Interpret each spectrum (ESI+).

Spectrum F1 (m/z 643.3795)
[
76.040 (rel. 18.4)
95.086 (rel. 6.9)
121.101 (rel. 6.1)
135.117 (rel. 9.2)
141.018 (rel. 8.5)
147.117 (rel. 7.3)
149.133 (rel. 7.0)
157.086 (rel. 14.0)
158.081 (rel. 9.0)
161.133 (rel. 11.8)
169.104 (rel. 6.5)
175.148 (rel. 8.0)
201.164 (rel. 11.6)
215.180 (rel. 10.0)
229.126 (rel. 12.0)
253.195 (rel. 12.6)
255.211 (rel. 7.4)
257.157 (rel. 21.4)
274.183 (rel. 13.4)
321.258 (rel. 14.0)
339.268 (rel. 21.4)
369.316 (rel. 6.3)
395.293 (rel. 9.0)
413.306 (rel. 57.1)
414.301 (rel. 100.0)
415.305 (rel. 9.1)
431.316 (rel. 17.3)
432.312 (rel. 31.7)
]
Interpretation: C32H55N2O11+; most likely C32H51NO11 as [M+NH4]+. No structure assigned. Class: Steroids and steroid derivatives. A better scan would help confirm this. Confidence 0.87. Eluted at 3.9 min.
Assigned peaks: 76.040 C2H6NO2+ | 95.086 C7H11+ | 121.101 C9H13+ | 135.117 C10H15+ | 141.018 C6H5O4+ | 147.117 C11H15+ | 149.133 C11H17+ | 157.086 C8H13O3+ | 158.081 C7H12NO3+ | 161.133 C12H17+ | 175.148 C13H19+ | 201.164 C15H21+ | 215.180 C16H23+ | 253.195 C19H25+ | 255.211 C19H27+ | 321.258 C24H33+ | 339.268 C24H35O+ | 369.316 C26H41O+ | 413.306 C27H41O3+ | 414.301 C26H40NO3+ | 431.316 C27H43O4+ | 432.312 C26H42NO4+
Chance of each structure for C32H51NO11 [M+NH4]+: 0.30 Glycochenodeoxycholic acid 3-glucuronide, CC(CCC(=O)NCC(=O)O)C1CCC2C3C(O)CC4CC(OC5OC(C(=O)O)C(O)C(O)C5O)CCC4(C)C3CCC12C | 0.70 other

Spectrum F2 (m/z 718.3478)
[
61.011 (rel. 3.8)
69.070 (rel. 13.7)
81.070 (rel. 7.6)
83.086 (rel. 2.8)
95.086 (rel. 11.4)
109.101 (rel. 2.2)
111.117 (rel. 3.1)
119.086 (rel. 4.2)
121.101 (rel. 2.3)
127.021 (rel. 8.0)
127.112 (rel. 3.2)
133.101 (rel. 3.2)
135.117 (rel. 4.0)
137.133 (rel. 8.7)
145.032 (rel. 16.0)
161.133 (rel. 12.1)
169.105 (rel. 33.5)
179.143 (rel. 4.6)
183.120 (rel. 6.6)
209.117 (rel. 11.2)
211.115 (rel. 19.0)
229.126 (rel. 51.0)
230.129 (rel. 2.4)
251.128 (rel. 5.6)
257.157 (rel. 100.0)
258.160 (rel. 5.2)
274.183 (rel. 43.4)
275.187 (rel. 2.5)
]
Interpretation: Tentative formulas, best first: C34H56NO13S+ (97% of fragment height). Under C34H56NO13S+: fragment formulas: 274.183 C14H28NO2S+, 257.157 C14H25O2S+, 251.128 C14H19O4+, 229.126 C12H21O2S+, 211.115 C12H19OS+, 209.117 C12H17O3+, 183.120 C11H19S+, 179.143 C12H19O+, 169.105 C10H17S+, 161.133 C12H17+, 145.032 C6H9O2S+, 137.133 C10H17+, 127.021 C6H7OS+, 119.086 C9H11+, 95.086 C7H11+, 81.070 C6H9+, 69.070 C5H9+. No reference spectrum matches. Eluted at 3.9 min.

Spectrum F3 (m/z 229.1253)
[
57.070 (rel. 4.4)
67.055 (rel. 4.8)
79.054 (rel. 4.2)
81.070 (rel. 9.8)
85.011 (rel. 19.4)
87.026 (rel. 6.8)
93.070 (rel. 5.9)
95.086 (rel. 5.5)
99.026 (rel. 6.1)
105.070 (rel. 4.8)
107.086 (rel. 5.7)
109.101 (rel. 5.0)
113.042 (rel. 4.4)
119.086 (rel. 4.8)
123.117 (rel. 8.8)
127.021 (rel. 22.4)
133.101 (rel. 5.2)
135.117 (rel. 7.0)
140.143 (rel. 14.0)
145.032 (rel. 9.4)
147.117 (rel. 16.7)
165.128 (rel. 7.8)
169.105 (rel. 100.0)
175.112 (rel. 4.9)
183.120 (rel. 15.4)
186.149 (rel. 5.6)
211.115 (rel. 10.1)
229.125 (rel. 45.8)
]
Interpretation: Ion formula probably C12H21O2S+. Confidence 0.78. Eluted at 3.9 min.
Assigned peaks: 57.070 C4H9+ | 67.055 C5H7+ | 79.054 C6H7+ | 81.070 C6H9+ | 85.011 C4H5S+ | 87.026 C4H7S+ | 93.070 C7H9+ | 95.086 C7H11+ | 99.026 C5H7S+ | 105.070 C8H9+ | 107.086 C8H11+ | 109.101 C8H13+ | 113.042 C6H9S+ | 119.086 C9H11+ | 123.117 C9H15+ | 127.021 C6H7OS+ | 133.101 C10H13+ loss of C2H8O2S | 135.117 C10H15+ loss of C2H6O2S | 145.032 C6H9O2S+ loss of C6H12 | 147.117 C11H15+ loss of CH6O2S | 165.128 C11H17O+ loss of CH4OS | 169.105 C10H17S+ loss of C2H4O2 | 175.112 C12H15O+ loss of H6OS | 183.120 C11H19S+ loss of CH2O2 | 211.115 C12H19OS+ loss of H2O | 229.125 C12H21O2S+ precursor

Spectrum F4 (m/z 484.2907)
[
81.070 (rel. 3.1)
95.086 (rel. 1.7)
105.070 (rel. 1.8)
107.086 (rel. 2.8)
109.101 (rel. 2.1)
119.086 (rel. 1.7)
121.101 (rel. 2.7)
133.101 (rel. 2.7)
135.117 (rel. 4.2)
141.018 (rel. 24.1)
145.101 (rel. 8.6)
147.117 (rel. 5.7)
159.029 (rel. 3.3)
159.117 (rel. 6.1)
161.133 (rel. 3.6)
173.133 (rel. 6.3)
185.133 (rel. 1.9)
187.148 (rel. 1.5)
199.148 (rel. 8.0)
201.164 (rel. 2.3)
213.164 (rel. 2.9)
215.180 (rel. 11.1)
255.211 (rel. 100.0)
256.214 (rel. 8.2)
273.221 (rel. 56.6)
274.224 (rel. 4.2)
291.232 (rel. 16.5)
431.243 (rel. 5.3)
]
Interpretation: [M+NH4]+ of C25H38O8; probably Androsterone glucuronide, CC12CCC3C(CCC4CC(OC5OC(C(=O)O)C(O)C(O)C5O)CCC43C)C1CCC2=O or a near isomer. Class: Steroids and steroid derivatives. Confidence 0.75. Eluted at 3.9 min.
Assigned peaks: 135.117 C10H15+ | 141.018 C6H5O4+ | 145.101 C11H13+ | 147.117 C11H15+ | 159.117 C12H15+ | 173.133 C13H17+ | 199.148 C15H19+ | 215.180 C16H23+ | 255.211 C19H27+ | 273.221 C19H29O+ | 291.232 C19H31O2+ | 431.243 C25H35O6+ loss of 2 H2O + NH3
Chance of each structure for C25H38O8 [M+NH4]+: 0.75 Androsterone glucuronide, CC12CCC3C(CCC4CC(OC5OC(C(=O)O)C(O)C(O)C5O)CCC43C)C1CCC2=O | 0.05 5alpha-dihydrotestosterone 17-O-(beta-glucuronate), CC12CCC(=O)CC1CCC1C2CCC2(C)C(OC3OC(C(=O)O)C(O)C(O)C3O)CCC12 | 0.20 other

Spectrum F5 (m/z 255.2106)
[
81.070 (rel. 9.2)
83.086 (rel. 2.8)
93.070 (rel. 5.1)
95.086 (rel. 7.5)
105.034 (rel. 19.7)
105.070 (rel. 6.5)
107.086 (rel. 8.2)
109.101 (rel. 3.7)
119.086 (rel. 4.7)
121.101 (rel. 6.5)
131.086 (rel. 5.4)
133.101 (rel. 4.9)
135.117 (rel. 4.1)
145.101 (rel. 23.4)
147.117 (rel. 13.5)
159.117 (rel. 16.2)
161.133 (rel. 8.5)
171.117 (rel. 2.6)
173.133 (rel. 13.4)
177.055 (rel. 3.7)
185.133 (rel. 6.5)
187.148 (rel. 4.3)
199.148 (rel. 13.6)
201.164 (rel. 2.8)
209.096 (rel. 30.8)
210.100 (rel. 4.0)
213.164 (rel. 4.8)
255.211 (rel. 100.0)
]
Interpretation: Ion formula probably C19H27+. Confidence 0.74. Eluted at 3.9 min.
Assigned peaks: 81.070 C6H9+ | 83.086 C6H11+ | 93.070 C7H9+ | 95.086 C7H11+ | 105.070 C8H9+ | 107.086 C8H11+ | 109.101 C8H13+ | 119.086 C9H11+ | 121.101 C9H13+ | 131.086 C10H11+ | 133.101 C10H13+ | 135.117 C10H15+ | 145.101 C11H13+ | 147.117 C11H15+ | 159.117 C12H15+ loss of C7H12 | 161.133 C12H17+ loss of C7H10 | 171.117 C13H15+ loss of C6H12 | 173.133 C13H17+ loss of C6H10 | 185.133 C14H17+ loss of C5H10 | 187.148 C14H19+ loss of C5H8 | 199.148 C15H19+ loss of C4H8 | 201.164 C15H21+ loss of C4H6 | 213.164 C16H21+ loss of C3H6 | 255.211 C19H27+ precursor
Chance of each structure for C19H30O2 [M+H-2H2O]+: 0.08 CC12C=CCC1C1C(O)CC3CC(O)CCC3(C)C1CC2 | 0.03 CC12CCC3C(CCC4CC(O)CCC43C)C1C=CC2O (in silico) | 0.89 other

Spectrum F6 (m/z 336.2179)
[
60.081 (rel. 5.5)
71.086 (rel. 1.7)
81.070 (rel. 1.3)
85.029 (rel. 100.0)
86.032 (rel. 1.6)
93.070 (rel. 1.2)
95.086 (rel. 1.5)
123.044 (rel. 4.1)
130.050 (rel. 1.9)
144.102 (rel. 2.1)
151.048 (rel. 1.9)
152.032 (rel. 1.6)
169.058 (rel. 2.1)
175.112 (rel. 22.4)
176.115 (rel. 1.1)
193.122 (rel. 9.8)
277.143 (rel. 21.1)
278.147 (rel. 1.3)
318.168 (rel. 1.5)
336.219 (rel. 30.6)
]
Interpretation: Ion formula probably C19H30NO4+. Confidence 0.83. Eluted at 3.9 min.
Assigned peaks: 60.081 C3H10N+ | 85.029 C4H5O2+ | 123.044 C7H7O2+ | 175.112 C12H15O+ | 193.122 C12H17O2+ | 277.143 C16H21O4+ loss of C3H9N | 336.219 C19H30NO4+ precursor

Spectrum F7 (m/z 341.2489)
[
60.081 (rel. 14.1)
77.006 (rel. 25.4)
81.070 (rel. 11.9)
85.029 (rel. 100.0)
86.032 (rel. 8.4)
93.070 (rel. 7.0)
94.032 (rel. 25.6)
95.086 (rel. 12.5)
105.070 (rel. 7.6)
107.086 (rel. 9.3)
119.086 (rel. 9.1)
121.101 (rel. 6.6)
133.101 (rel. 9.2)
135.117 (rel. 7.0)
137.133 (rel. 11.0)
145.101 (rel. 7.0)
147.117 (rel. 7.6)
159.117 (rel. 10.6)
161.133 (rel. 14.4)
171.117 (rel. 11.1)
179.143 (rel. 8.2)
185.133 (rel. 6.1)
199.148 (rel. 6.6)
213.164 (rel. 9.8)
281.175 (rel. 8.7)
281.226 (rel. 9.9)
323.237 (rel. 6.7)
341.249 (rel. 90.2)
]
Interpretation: Ion formula probably C23H33O2+. Confidence 0.74. Eluted at 3.9 min.
Assigned peaks: 81.070 C6H9+ | 85.029 C4H5O2+ | 93.070 C7H9+ | 95.086 C7H11+ | 105.070 C8H9+ | 107.086 C8H11+ | 119.086 C9H11+ | 121.101 C9H13+ | 133.101 C10H13+ | 135.117 C10H15+ | 137.133 C10H17+ | 145.101 C11H13+ | 147.117 C11H15+ | 159.117 C12H15+ | 161.133 C12H17+ | 171.117 C13H15+ | 179.143 C12H19O+ | 185.133 C14H17+ | 199.148 C15H19+ | 213.164 C16H21+ | 281.226 C21H29+ loss of C2H4O2 | 323.237 C23H31O+ loss of H2O | 341.249 C23H33O2+ precursor

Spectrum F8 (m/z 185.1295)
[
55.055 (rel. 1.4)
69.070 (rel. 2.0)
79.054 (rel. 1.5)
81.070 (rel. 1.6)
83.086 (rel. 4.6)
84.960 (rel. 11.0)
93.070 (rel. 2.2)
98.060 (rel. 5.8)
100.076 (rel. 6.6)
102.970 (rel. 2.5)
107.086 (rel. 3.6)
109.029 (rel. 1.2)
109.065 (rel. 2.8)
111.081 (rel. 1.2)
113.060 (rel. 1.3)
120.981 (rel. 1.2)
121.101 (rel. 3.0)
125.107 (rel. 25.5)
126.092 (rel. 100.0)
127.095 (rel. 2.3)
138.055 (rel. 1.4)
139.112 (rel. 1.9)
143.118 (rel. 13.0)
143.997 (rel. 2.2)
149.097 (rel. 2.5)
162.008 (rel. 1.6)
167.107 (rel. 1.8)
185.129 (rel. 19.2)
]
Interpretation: Tentatively N-[3-(2-oxopyrrolidin-1-yl)propyl]acetamide, CC(=O)NCCCN1CCCC1=O or a related isomer (C9H16N2O2, [M+H]+). Class: Pyrrolidines. Confidence 0.52. Eluted at 3.9 min.
Assigned peaks: 83.086 C6H11+ | 98.060 C5H8NO+ loss of C4H9NO | 100.076 C5H10NO+ loss of C4H7NO | 125.107 C7H13N2+ loss of C2H4O2 | 126.092 C7H12NO+ loss of C2H5NO | 143.118 C7H15N2O+ loss of C2H2O | 185.129 C9H17N2O2+ precursor
Chance of each structure for C9H16N2O2 [M+H]+: 0.46 N-[3-(2-oxopyrrolidin-1-yl)propyl]acetamide, CC(=O)NCCCN1CCCC1=O | 0.54 other

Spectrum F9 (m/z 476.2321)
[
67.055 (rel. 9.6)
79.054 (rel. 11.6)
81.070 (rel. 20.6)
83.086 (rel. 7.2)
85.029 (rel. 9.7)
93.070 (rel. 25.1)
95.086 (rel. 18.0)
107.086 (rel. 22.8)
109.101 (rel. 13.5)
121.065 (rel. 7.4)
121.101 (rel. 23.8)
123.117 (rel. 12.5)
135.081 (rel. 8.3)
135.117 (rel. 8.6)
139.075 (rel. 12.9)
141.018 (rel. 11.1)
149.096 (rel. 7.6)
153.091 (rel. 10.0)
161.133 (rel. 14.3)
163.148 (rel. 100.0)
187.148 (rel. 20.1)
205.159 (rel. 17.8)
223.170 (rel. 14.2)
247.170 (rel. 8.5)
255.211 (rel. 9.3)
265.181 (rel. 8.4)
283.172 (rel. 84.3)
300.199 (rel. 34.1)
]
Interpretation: Mass differences fit C6H8O6 to 300.199. Small ions: 163.148 C12H19+, 161.133 C12H17+, 149.096 C10H13O+, 135.117 C10H15+, 135.081 C9H11O+, 123.117 C9H15+, 121.101 C9H13+, 121.065 C8H9O+, 109.101 C8H13+, 107.086 C8H11+, 95.086 C7H11+, 93.070 C7H9+, 85.029 C4H5O2+, 83.086 C6H11+, 81.070 C6H9+, 79.054 C6H7+, 67.055 C5H7+. Tentative formulas, best first: C22H38NO8S+ (100% of fragment height). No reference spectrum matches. Eluted at 4.0 min.

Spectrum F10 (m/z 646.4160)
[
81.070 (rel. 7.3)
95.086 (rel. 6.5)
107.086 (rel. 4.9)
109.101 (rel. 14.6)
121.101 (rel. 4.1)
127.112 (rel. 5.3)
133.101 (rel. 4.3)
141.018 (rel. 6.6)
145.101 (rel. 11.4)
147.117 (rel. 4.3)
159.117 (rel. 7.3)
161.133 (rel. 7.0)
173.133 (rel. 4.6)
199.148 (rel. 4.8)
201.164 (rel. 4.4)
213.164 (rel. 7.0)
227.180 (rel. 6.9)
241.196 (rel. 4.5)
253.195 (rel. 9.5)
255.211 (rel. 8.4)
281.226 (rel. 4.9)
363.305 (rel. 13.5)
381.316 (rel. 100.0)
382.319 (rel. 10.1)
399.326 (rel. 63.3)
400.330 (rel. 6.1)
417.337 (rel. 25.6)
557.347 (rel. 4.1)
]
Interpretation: C33H60NO11+; most likely C33H56O11 as [M+NH4]+. No structure assigned. Eluted at 4.0 min.

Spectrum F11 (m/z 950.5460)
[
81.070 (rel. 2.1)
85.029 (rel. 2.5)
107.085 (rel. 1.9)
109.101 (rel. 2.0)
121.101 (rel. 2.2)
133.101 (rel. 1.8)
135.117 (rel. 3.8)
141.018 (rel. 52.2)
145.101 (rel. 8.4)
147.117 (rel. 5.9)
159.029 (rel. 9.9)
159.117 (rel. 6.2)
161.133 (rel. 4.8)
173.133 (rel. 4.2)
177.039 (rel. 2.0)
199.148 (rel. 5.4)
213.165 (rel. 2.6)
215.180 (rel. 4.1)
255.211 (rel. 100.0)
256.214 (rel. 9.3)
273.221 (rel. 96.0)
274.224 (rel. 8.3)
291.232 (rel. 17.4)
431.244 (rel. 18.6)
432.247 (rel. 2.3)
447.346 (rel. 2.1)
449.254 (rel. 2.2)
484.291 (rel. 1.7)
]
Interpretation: Tentatively Androsterone glucuronide, CC12CCC3C(CCC4CC(OC5OC(C(=O)O)C(O)C(O)C5O)CCC43C)C1CCC2=O or a related isomer (C25H38O8, [2M+NH4]+). Class: Steroids and steroid derivatives. Another ion of the same compound would help confirm this. Confidence 0.68. Eluted at 4.0 min.
Assigned peaks: 141.018 C6H5O4+ | 145.101 C11H13+ | 147.117 C11H15+ | 159.029 C6H7O5+ | 159.117 C12H15+ | 161.133 C12H17+ | 173.133 C13H17+ | 199.148 C15H19+ | 215.180 C16H23+ | 255.211 C19H27+ | 273.221 C19H29O+ | 291.232 C19H31O2+ | 431.244 C25H35O6+

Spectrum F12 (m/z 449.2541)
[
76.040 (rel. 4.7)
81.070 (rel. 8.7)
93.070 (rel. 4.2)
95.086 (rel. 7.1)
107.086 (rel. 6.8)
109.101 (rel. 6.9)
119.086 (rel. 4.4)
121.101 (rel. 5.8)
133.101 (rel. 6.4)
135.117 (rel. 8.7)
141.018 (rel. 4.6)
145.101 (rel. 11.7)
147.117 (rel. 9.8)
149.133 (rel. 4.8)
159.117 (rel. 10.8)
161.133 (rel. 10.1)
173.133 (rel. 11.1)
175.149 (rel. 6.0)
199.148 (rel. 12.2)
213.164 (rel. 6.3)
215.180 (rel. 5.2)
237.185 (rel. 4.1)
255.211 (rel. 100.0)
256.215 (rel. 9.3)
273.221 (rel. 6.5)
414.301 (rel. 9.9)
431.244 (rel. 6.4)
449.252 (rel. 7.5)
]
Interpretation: Tentatively Androsterone glucuronide, CC12CCC3C(CCC4CC(OC5OC(C(=O)O)C(O)C(O)C5O)CCC43C)C1CCC2=O or a related isomer (C25H38O8, [M+H-H2O]+). Class: Steroids and steroid derivatives. Confidence 0.58. Eluted at 4.0 min.
Assigned peaks: 81.070 C6H9+ | 93.070 C7H9+ | 95.086 C7H11+ | 107.086 C8H11+ | 109.101 C8H13+ | 119.086 C9H11+ | 121.101 C9H13+ | 133.101 C10H13+ | 135.117 C10H15+ | 141.018 C6H5O4+ | 145.101 C11H13+ | 147.117 C11H15+ | 149.133 C11H17+ | 159.117 C12H15+ | 161.133 C12H17+ | 173.133 C13H17+ | 175.149 C13H19+ | 199.148 C15H19+ | 213.164 C16H21+ | 215.180 C16H23+ | 237.185 C15H25O2+ | 255.211 C19H27+ | 273.221 C19H29O+ | 431.244 C25H35O6+ loss of H2O | 449.252 C25H37O7+ precursor
Chance of each structure for C25H38O8 [M+H-H2O]+: 0.58 Androsterone glucuronide, CC12CCC3C(CCC4CC(OC5OC(C(=O)O)C(O)C(O)C5O)CCC43C)C1CCC2=O | 0.05 CC12CCC3C(CCC4CC(OC(=O)C(O)C(O)C(O)C(O)C=O)CCC43C)C1CCC2=O | 0.05 5alpha-dihydrotestosterone 17-O-(beta-glucuronate), CC12CCC(=O)CC1CCC1C2CCC2(C)C(OC3OC(C(=O)O)C(O)C(O)C3O)CCC12 | 0.32 other

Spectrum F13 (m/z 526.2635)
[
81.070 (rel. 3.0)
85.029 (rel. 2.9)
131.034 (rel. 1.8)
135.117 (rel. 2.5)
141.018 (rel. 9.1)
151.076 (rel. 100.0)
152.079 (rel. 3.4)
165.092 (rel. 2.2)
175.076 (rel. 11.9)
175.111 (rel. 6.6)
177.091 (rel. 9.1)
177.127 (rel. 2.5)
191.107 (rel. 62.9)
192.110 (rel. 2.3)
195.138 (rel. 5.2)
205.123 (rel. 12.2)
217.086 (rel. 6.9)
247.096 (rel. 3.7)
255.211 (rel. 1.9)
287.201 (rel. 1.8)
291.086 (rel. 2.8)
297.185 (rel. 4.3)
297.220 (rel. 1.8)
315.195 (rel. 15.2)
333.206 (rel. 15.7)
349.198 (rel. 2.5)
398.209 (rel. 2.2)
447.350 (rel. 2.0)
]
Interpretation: C26H40NO10+; most likely C26H36O10 as [M+NH4]+. No structure assigned. A better scan would help confirm this. Confidence 0.78. Eluted at 4.0 min.
Assigned peaks: 141.018 C6H5O4+ | 151.076 C9H11O2+ | 175.076 C11H11O2+ | 175.111 C12H15O+ | 177.091 C11H13O2+ | 191.107 C12H15O2+ | 195.138 C12H19O2+ | 205.123 C13H17O2+ | 217.086 C13H13O3+ | 297.185 C20H25O2+ | 315.195 C20H27O3+ | 333.206 C20H29O4+

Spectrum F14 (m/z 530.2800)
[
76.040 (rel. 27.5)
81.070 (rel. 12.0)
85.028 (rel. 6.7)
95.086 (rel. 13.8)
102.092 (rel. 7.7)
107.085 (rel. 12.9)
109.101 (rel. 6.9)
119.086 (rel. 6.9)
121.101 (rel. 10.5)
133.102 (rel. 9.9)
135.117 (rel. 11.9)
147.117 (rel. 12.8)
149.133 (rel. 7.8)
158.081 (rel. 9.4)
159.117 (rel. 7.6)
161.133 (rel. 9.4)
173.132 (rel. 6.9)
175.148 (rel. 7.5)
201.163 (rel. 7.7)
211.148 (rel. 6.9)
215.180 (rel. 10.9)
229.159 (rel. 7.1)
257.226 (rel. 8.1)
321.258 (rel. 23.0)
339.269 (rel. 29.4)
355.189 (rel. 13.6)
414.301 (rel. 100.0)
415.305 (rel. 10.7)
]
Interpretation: The ion is C26H44NO8S+. Class: Steroids and steroid derivatives. Confidence 0.93. Eluted at 4.0 min.
Assigned peaks: 76.040 C2H6NO2+ | 81.070 C6H9+ | 85.028 C4H5O2+ | 95.086 C7H11+ | 102.092 C5H12NO+ | 107.085 C8H11+ | 109.101 C8H13+ | 119.086 C9H11+ | 121.101 C9H13+ | 133.102 C10H13+ | 135.117 C10H15+ | 147.117 C11H15+ | 149.133 C11H17+ | 158.081 C7H12NO3+ | 159.117 C12H15+ | 161.133 C12H17+ | 173.132 C13H17+ | 175.148 C13H19+ | 201.163 C15H21+ | 211.148 C16H19+ | 215.180 C16H23+ | 229.159 C16H21O+ | 257.226 C19H29+ | 321.258 C24H33+ | 339.269 C24H35O+

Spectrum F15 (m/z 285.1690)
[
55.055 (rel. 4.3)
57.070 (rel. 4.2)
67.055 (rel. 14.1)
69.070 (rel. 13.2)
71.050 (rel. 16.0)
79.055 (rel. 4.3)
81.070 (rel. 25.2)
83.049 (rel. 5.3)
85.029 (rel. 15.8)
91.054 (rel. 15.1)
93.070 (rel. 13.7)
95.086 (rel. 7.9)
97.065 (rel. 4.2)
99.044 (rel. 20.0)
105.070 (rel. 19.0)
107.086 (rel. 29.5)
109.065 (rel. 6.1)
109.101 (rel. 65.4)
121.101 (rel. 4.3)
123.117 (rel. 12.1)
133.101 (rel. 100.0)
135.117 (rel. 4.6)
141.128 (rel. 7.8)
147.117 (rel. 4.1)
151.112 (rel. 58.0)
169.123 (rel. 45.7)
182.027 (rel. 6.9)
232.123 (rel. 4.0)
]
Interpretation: Ion formula probably C15H25O5+. Confidence 0.59. Eluted at 4.0 min.
Assigned peaks: 55.055 C4H7+ | 57.070 C4H9+ | 67.055 C5H7+ | 69.070 C5H9+ | 71.050 C4H7O+ | 79.055 C6H7+ | 81.070 C6H9+ | 83.049 C5H7O+ | 85.029 C4H5O2+ | 91.054 C7H7+ | 93.070 C7H9+ | 95.086 C7H11+ | 97.065 C6H9O+ | 99.044 C5H7O2+ | 105.070 C8H9+ | 107.086 C8H11+ | 109.065 C7H9O+ | 109.101 C8H13+ | 121.101 C9H13+ | 123.117 C9H15+ | 133.101 C10H13+ | 135.117 C10H15+ | 141.128 C9H17O+ | 147.117 C11H15+ | 151.112 C10H15O+ | 169.123 C10H17O2+

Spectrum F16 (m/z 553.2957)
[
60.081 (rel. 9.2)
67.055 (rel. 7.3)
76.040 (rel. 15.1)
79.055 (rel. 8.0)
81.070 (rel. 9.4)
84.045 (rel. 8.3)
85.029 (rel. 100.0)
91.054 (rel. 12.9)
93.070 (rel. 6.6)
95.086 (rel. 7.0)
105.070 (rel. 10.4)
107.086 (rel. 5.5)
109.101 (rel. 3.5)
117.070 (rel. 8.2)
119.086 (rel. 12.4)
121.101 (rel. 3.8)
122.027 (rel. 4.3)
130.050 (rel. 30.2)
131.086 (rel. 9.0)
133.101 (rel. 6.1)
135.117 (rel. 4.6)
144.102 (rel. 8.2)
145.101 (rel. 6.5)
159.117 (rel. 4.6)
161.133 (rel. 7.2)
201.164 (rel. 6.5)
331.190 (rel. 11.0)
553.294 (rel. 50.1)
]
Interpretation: Small ions: 161.133 C12H17+, 145.101 C11H13+, 144.102 C7H14NO2+, 133.101 C10H13+, 131.086 C10H11+, 130.050 C5H8NO3+, 119.086 C9H11+, 117.070 C9H9+, 107.086 C8H11+, 105.070 C8H9+, 95.086 C7H11+, 93.070 C7H9+, 91.054 C7H7+, 85.029 C4H5O2+, 84.045 C4H6NO+, 81.070 C6H9+, 79.055 C6H7+, 76.040 C2H6NO2+, 67.055 C5H7+, 60.081 C3H10N+. Often a marker: 85.029 (the acylcarnitine marker); isomers are possible. Tentative formulas, best first: C28H45N2O7S+ (100% of fragment height). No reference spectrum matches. Eluted at 4.0 min.

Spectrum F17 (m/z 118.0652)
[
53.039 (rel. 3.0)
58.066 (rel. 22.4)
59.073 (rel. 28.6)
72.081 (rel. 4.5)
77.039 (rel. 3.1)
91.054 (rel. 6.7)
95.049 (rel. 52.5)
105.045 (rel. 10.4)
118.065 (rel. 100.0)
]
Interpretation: The ion is C8H8N+. Eluted at 4.0 min.

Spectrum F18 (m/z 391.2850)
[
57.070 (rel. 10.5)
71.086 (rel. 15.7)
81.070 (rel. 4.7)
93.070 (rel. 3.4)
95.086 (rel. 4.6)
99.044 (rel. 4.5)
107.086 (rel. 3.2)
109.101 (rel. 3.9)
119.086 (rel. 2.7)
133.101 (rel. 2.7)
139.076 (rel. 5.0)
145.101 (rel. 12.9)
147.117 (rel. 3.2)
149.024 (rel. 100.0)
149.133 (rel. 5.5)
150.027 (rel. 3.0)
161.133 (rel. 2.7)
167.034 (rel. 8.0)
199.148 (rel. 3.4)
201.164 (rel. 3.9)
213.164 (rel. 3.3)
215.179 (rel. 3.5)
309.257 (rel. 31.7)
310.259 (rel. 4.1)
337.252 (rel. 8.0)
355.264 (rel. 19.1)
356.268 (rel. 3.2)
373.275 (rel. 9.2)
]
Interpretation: [M+H]+ of C24H38O4; probably 12-Ketolithocholic acid, CC(CCC(=O)O)C1CCC2C3CCC4CC(O)CCC4(C)C3CC(=O)C12C or a near isomer. Class: Steroids and steroid derivatives. Confidence 0.76. Eluted at 4.0 min.
Assigned peaks: 57.070 C4H9+ | 71.086 C5H11+ | 81.070 C6H9+ | 95.086 C7H11+ | 99.044 C5H7O2+ | 139.076 C8H11O2+ | 145.101 C11H13+ | 149.024 C8H5O3+ | 149.133 C11H17+ | 167.034 C8H7O4+ | 309.257 C23H33+ loss of CH6O4 | 337.252 C24H33O+ loss of 3 H2O | 355.264 C24H35O2+ loss of 2 H2O | 373.275 C24H37O3+ loss of H2O
Chance of each structure for C24H38O4 [M+H]+: 0.29 12-Ketolithocholic acid, CC(CCC(=O)O)C1CCC2C3CCC4CC(O)CCC4(C)C3CC(=O)C12C | 0.12 3beta-Hydroxy-11-oxo-5beta-cholan-24-oic Acid, CC(CCC(=O)O)C1CCC2C3CCC4CC(O)CCC4(C)C3C(=O)CC12C | 0.06 3alpha,7beta-Dihydroxy-5beta-chol-22-en-24-oic Acid, CC(C=CC(=O)O)C1CCC2C3C(O)CC4CC(O)CCC4(C)C3CCC12C | 0.05 7beta-Hydroxy-12-oxo-5beta-cholan-24-oic Acid, CC(CCC(=O)O)C1CCC2C3C(O)CC4CCCCC4(C)C3CC(=O)C12C | 0.48 other

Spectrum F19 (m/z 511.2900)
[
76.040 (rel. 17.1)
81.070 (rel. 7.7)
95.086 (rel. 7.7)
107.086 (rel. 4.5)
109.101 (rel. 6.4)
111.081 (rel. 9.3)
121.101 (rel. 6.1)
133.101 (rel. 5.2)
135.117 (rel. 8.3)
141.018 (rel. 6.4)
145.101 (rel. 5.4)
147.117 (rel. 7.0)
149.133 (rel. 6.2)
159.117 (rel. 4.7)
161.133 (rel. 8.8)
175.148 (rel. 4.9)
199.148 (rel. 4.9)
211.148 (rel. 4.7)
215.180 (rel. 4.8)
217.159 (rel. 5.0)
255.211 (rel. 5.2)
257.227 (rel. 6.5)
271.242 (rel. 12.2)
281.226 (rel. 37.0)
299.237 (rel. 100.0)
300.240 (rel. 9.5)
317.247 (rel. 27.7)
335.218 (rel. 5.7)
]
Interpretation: Tentatively CC12CCC(OC3OC(C(=O)O)C(O)C(O)C3O)CC1CCC1C2CCC2(C)C(C(=O)CO)CCC12 or a related isomer (C27H42O9, [M+H]+). Class: Steroids and steroid derivatives. Confidence 0.50. Eluted at 4.0 min.
Assigned peaks: 81.070 C6H9+ | 95.086 C7H11+ | 107.086 C8H11+ | 109.101 C8H13+ | 111.081 C7H11O+ | 121.101 C9H13+ | 133.101 C10H13+ | 135.117 C10H15+ | 141.018 C6H5O4+ | 145.101 C11H13+ | 147.117 C11H15+ | 149.133 C11H17+ | 159.117 C12H15+ | 161.133 C12H17+ | 175.148 C13H19+ | 199.148 C15H19+ | 211.148 C16H19+ | 215.180 C16H23+ | 217.159 C15H21O+ | 255.211 C19H27+ | 257.227 C19H29+ | 271.242 C20H31+ | 281.226 C21H29+ | 299.237 C21H31O+ | 317.247 C21H33O2+
Chance of each structure for C27H42O9 [M+H]+: 0.18 17alpha-hydroxypregnanolone glucuronide, CC(=O)C1(O)CCC2C3CCC4CC(OC5OC(C(=O)O)C(O)C(O)C5O)CCC4(C)C3CCC21C | 0.07 CC12CCC(O)CC1CCC1C2CCC2(C)C(C(=O)COC3OC(C(=O)O)C(O)C(O)C3O)CCC12 | 0.04 CC12CCC(OC3OC(C(=O)O)C(O)C(O)C3O)CC1CCC1C2CCC2(C)C(C(=O)CO)CCC12 | 0.71 other

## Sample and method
Source: Homo sapiens
Acquired on: Q Exactive
Sample: extract: methanol; method: C18 positive ESI, Q Exactive; material: urine; clinical group: healthy
Title: Amerindians UrbanizationGradient
